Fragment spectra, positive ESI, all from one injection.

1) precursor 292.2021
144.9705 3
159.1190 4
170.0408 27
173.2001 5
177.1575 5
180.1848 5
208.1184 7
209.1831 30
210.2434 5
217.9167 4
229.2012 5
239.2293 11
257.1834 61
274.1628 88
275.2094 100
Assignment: Best ion formula, uncertain: C16H26N3O2+. This scan alone may not settle the call. Some main peaks are unassigned, so the spectrum may be mixed. RT = 318 s

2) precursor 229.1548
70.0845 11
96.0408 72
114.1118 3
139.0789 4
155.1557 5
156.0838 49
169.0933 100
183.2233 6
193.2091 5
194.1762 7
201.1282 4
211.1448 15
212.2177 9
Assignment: Best ion formula, uncertain: C11H21N2O3+. This scan alone may not settle the call. Some main peaks are unassigned, so the spectrum may be mixed. RT = 309 s

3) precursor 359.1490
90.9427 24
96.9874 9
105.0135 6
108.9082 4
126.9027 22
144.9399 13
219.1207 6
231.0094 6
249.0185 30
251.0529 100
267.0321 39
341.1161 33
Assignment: Best ion formula, uncertain: C20H23O6+. This ion alone may not settle the call. Some main peaks are unassigned, so the spectrum may be mixed. RT = 337 s

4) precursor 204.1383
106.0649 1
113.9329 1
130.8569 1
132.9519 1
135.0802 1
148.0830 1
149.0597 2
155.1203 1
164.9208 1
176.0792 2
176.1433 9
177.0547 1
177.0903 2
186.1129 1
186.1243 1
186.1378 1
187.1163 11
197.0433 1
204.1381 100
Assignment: Best ion formula, uncertain: C13H18NO+. RT = 305 s

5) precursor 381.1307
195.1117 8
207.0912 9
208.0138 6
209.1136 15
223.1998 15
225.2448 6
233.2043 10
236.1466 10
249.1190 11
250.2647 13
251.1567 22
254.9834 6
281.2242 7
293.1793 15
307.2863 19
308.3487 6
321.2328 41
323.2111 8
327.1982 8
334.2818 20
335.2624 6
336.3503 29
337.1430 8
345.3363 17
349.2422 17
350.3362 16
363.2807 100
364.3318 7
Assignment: Best ion formula, uncertain: C20H22NaO6+. This scan alone may not settle the call. RT = 302 s

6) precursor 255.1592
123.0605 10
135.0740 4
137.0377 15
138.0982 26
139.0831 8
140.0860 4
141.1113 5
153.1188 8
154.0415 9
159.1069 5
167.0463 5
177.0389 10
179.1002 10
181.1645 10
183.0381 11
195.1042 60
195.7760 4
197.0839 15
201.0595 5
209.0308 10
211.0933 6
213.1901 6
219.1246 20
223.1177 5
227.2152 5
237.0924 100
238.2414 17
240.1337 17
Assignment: Best ion formula, uncertain: C14H23O4+. This scan alone may not settle the call. Some main peaks are unassigned, so the spectrum may be mixed. RT = 319 s

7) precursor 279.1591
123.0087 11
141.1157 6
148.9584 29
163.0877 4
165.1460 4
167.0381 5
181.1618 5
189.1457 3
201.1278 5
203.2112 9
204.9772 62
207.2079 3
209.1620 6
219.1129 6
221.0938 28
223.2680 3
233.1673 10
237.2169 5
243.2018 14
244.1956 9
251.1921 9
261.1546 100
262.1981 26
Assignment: Best ion formula, uncertain: C16H23O4+. Some main peaks are unassigned, so the spectrum may be mixed. RT = 314 s

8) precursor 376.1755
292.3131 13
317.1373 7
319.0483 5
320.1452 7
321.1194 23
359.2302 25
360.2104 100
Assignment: Best ion formula, uncertain: C20H26NO6+. This scan alone may not settle the call. Some main peaks are unassigned, so the spectrum may be mixed. RT = 332 s

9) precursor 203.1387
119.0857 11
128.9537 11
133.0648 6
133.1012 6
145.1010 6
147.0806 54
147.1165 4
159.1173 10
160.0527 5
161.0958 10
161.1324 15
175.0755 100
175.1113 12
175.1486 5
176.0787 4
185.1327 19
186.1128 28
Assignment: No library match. No formula scored well. Neutral losses: NH3 to 186.1128. RT = 311 s

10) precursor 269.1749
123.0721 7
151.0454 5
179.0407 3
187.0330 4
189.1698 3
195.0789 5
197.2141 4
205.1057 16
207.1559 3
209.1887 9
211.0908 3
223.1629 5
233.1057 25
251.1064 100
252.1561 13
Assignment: Ion formula C15H25O4+; adduct and structure open. This scan alone may not settle the call. Some main peaks are unassigned, so the spectrum may be mixed. RT = 297 s

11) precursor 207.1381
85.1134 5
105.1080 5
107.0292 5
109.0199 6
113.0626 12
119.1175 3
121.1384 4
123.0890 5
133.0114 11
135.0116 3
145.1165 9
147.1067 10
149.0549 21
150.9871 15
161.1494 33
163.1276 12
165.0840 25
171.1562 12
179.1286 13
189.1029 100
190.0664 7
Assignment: Ion formula C13H19O2+; adduct and structure open. This scan alone may not settle the call. Some main peaks are unassigned, so the spectrum may be mixed. RT = 304 s

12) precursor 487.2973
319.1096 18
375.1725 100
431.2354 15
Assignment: Tentatively CC(C)(C)c1cc2c(c(C(C)(C)C)c1)OP(=O)(O)Oc1c(cc(C(C)(C)C)cc1C(C)(C)C)C2 (C29H43O4P, [M+H]+). Class: Organic phosphoric acids and derivatives. RT = 291 s.
Peak assignments: 431.2354 C25H36O4P+ loss of C4H8; 375.1725 C21H28O4P+ loss of C8H16; 319.1096 C17H20O4P+ loss of C12H24
Possible structures for C29H43O4P [M+H]+ (probability): CC(C)(C)c1cc2c(c(C(C)(C)C)c1)OP(=O)(O)Oc1c(cc(C(C)(C)C)cc1C(C)(C)C)C2, p=0.54; CC(C)(C)c1ccc2c(C(C)(C)C)c1Cc1c(C(C)(C)C)ccc(c1C(C)(C)C)OP(=O)(O)O2, p=0.04; COP1(=O)Oc2c(cc(C(C)(C)C)cc2C(C)(C)C)-c2cc(C(C)(C)C)cc(C(C)(C)C)c2O1, p=0.04; CC(C)(C)c1cc2c(c(C(C)(C)C)c1)Cc1c(cc(C(C)(C)C)cc1C(C)(C)C)OP(=O)(O)O2, p=0.04; something else, p=0.34

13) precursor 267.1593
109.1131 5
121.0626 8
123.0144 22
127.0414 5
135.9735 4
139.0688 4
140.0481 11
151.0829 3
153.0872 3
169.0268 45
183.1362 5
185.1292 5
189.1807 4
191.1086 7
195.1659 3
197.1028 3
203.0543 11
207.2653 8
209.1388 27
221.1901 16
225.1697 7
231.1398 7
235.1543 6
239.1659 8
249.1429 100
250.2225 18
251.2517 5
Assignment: Best ion formula, uncertain: C15H23O4+. Some main peaks are unassigned, so the spectrum may be mixed. RT = 322 s

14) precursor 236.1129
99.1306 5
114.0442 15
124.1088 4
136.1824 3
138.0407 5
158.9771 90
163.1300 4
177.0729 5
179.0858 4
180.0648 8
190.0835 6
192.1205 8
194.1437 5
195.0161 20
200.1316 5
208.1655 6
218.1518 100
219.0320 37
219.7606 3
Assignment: Best ion formula, uncertain: C9H18NO6+. This scan alone may not settle the call. Some main peaks are unassigned, so the spectrum may be mixed. RT = 301 s

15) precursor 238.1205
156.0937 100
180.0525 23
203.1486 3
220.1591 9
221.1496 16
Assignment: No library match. Candidate ion formulas, none certain: C9H21NO4P+ (36% of fragment height). RT = 294 s

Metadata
Sample origin: Homo sapiens
Instrument: LTQ Orbitrap Velos
This injection: time: 12 hours; material: Calu-3 2B4 cells; method: lipidomics, positive mode; treatment: mock infection
Project: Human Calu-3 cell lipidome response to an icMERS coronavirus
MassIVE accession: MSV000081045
